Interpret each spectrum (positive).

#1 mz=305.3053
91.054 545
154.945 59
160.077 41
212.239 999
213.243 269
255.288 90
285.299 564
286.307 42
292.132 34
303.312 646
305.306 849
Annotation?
Best ion formula, uncertain: C21H38N+. The selected precursor is its M+1 isotope peak. Eluted at 7.2 min.

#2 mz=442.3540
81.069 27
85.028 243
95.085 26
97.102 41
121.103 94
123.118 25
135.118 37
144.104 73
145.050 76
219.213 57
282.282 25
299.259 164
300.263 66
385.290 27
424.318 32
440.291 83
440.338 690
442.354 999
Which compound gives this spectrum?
Fragments: 299.259 C18H35O3+, 85.028 C4H5O2+. Best ion formula, uncertain: C25H48NO5+. Eluted at 7.2 min.

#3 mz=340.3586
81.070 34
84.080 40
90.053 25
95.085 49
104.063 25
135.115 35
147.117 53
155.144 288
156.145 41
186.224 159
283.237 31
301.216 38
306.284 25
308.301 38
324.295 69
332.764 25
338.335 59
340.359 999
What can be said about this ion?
Assigned ions: 155.144 C10H19O+, 95.085 C7H11+, 84.080 C5H10N+. Best ion formula, uncertain: C22H46NO+. Eluted at 7.2 min.

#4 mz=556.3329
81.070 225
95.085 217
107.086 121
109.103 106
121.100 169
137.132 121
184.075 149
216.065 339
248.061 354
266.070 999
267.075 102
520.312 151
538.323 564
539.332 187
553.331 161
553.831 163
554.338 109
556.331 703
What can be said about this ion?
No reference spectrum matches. No formula scored well. Precursor loses H2O to 538.323, 2 H2O to 520.312. Fragments with one fitting formula: 137.132 C10H17+, 107.086 C8H11+, 81.070 C6H9+. Eluted at 7.2 min.

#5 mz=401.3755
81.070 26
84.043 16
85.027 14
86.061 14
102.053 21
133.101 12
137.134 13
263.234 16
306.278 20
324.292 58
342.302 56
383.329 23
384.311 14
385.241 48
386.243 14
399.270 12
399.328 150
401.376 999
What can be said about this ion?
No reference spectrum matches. No formula scored well. Precursor loses C3H9N to 342.302. Fragments with one fitting formula: 133.101 C10H13+, 86.061 C4H8NO+, 81.070 C6H9+. Eluted at 7.3 min.

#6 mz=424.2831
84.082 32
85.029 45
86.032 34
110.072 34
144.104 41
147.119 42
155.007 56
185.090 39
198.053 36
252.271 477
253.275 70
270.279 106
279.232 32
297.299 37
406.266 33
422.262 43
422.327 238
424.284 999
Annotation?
Main product ions: 279.232 C18H31O2+, 270.279 C17H36NO+, 252.271 C17H34N+, 198.053 C5H13NO5P+, 85.029 C4H5O2+, 84.082 C5H10N+. Best ion formula, uncertain: C20H43NO6P+. Confidence 0.75. Eluted at 7.3 min.

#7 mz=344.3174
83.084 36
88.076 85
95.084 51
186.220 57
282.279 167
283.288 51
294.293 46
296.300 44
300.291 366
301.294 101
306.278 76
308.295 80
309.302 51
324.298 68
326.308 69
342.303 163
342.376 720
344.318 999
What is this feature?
The ion is C20H42NO3+. A better scan would help confirm this. Eluted at 7.3 min.

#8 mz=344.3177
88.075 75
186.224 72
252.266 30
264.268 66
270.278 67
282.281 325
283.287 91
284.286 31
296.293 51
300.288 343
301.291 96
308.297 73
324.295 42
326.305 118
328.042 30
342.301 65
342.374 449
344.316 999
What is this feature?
Best ion formula, uncertain: C20H42NO3+. A better scan would help confirm this. Confidence 0.88. Eluted at 7.3 min.

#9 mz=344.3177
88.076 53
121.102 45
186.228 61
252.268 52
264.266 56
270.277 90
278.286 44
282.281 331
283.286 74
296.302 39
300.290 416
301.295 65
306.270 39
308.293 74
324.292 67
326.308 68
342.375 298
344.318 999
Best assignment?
Likely formula C20H41NO3 ([M+H]+, ion C20H42NO3+). Confidence 0.84. Eluted at 7.3 min.

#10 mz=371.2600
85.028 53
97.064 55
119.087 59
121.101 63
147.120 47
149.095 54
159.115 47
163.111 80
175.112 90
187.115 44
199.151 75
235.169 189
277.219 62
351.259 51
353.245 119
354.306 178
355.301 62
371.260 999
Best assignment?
Fragments: 235.169 C15H23O2+, 175.112 C12H15O+. The ion is C24H35O3+. Eluted at 7.4 min.

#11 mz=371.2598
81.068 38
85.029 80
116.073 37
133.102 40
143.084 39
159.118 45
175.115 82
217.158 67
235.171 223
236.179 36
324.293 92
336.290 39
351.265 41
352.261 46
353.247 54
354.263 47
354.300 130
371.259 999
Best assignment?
Peaks explained: 353.247 C24H33O2+, 235.171 C15H23O2+, 217.158 C15H21O+, 85.029 C4H5O2+. The ion is C24H35O3+. Eluted at 7.4 min.

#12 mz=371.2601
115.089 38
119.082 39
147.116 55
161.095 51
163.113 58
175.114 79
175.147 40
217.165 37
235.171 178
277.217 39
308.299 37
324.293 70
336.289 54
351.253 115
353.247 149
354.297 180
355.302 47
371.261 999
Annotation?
The ion is C24H35O3+. Eluted at 7.4 min.

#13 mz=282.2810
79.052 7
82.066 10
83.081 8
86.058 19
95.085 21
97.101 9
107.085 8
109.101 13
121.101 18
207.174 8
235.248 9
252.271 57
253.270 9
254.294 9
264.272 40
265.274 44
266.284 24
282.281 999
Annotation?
Peaks explained: 252.271 C17H34N+, 95.085 C7H11+. The ion is C18H36NO+. Eluted at 7.4 min.

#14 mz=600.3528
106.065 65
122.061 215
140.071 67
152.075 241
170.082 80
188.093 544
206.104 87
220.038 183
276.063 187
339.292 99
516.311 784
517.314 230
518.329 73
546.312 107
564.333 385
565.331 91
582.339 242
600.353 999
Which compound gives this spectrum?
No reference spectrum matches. No formula scored well. Precursor loses H2O to 582.339, 2 H2O to 564.333. Fragments with one fitting formula: 122.061 C7H8NO+, 106.065 C7H8N+. Eluted at 7.4 min.

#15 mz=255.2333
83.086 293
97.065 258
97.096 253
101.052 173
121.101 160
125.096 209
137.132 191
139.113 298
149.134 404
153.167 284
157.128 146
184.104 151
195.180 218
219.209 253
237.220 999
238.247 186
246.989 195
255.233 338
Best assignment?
Fragment formulas: 139.113 C9H15O+, 137.132 C10H17+, 125.096 C8H13O+, 121.101 C9H13+, 97.065 C6H9O+, 83.086 C6H11+. The ion is C16H31O2+. Much of the strong signal is not assigned to this ion. Eluted at 7.5 min.

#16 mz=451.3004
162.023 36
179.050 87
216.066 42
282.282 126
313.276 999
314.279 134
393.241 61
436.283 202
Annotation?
Best ion formula, uncertain: C22H45NO6P+. The selected precursor is its M+1 isotope peak. Confidence 0.57. Eluted at 7.5 min.

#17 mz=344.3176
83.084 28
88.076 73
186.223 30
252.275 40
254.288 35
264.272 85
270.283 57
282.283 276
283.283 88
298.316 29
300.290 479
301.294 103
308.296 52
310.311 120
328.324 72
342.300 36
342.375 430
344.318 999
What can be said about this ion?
Best ion formula, uncertain: C20H42NO3+. A better scan would help confirm this. Eluted at 7.5 min.

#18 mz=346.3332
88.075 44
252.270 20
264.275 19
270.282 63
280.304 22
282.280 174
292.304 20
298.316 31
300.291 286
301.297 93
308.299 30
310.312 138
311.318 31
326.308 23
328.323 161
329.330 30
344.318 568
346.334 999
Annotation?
Likely formula C20H43NO3 ([M+H]+, ion C20H44NO3+). Confidence 0.99. Eluted at 7.5 min.

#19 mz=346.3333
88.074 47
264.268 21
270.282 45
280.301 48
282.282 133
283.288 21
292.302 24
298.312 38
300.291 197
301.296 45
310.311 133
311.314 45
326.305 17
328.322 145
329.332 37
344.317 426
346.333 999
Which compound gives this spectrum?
Main product ions: 328.322 C20H42NO2+, 300.291 C18H38NO2+. Likely formula C20H43NO3 ([M+H]+, ion C20H44NO3+). Eluted at 7.5 min.

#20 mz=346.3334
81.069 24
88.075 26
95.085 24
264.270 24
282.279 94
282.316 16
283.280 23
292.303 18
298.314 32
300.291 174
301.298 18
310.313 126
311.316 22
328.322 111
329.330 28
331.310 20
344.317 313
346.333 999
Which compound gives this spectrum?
Fragment formulas: 328.322 C20H42NO2+, 310.313 C20H40NO+, 300.291 C18H38NO2+. Likely formula C20H43NO3 ([M+H]+, ion C20H44NO3+). Confidence 0.97. Eluted at 7.6 min.

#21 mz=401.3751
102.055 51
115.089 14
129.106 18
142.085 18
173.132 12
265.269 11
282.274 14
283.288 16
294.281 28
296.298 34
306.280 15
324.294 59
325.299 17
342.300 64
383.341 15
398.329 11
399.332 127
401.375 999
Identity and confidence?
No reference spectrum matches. No formula scored well. Precursor loses C3H9N to 342.300. Fragments with one fitting formula: 102.055 C4H8NO2+. Eluted at 7.6 min.

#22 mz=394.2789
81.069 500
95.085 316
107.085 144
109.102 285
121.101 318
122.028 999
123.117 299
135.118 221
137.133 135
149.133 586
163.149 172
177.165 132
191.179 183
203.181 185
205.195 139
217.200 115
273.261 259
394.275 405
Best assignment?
Fragments: 149.133 C11H17+, 122.028 C3H8NO2S+, 81.069 C6H9+. Tentatively S-geranylgeranyl-cysteine, CC(C)=CCCC(C)=CCCC(C)=CCCC(C)=CCSCC(N)C(=O)O (C23H39NO2S, [M+H]+). Class: Prenol lipids. Confidence 0.57. Eluted at 7.6 min.
Ranked candidates for C23H39NO2S [M+H]+: S-geranylgeranyl-cysteine, CC(C)=CCCC(C)=CCCC(C)=CCCC(C)=CCSCC(N)C(=O)O, p=57% | CC(C)=CCCC(C)=CCC(C=C(C)CCC=C(C)C)SCC(N)C(=O)O, p=6% | CC(C)=CCCC(C)=CCCC(C)=CCCC(C)=CCNC(CS)C(=O)O, p=5% | CC(C)=CCCC(C)=CCCC(C)=CCCC(C)=CCOC(=O)C(N)CS, p=3% | something else, p=29%

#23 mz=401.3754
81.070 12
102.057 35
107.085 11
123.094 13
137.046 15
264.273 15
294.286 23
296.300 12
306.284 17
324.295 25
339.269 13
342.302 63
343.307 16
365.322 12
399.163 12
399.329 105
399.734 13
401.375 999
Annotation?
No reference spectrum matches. No formula scored well. Precursor loses C3H9N to 342.302. Fragments with one fitting formula: 81.070 C6H9+. Eluted at 7.6 min.

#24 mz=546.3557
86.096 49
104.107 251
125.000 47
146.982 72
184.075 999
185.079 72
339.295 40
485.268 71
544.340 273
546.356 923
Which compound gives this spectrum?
Assigned ions: 125.000 C2H6O4P+, 104.107 C5H14NO+, 86.096 C5H12N+. Probably LPC 20:3, C28H52NO7P, as [M+H]+. Confidence 0.70. Eluted at 7.6 min.

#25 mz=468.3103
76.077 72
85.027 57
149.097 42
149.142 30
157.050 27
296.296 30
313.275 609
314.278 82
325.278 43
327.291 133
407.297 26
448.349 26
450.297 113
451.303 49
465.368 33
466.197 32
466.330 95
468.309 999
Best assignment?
Assigned ions: 450.297 C22H45NO6P+, 327.291 C20H39O3+, 313.275 C19H37O3+. Best ion formula, uncertain: C22H47NO7P+. Class: Glycerophospholipids. Confidence 0.58. Eluted at 7.6 min.

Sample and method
Organism or sample type: Mus musculus
MS platform: maXis
Antibiotics: none
Genotype: Cd8a knockout
Extract: ethanol-water (9:1)
Material: feces
Time: 6 months
Strain: C57Bl/6
Health: NASH, obesity, CD8KO
Treatment: high-fat diet
Method: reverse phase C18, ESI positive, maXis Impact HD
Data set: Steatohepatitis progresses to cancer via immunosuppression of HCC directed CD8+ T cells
Tags: Steatohepatitis, cancer, immunosuppression, NASH, NAFLD, HCC
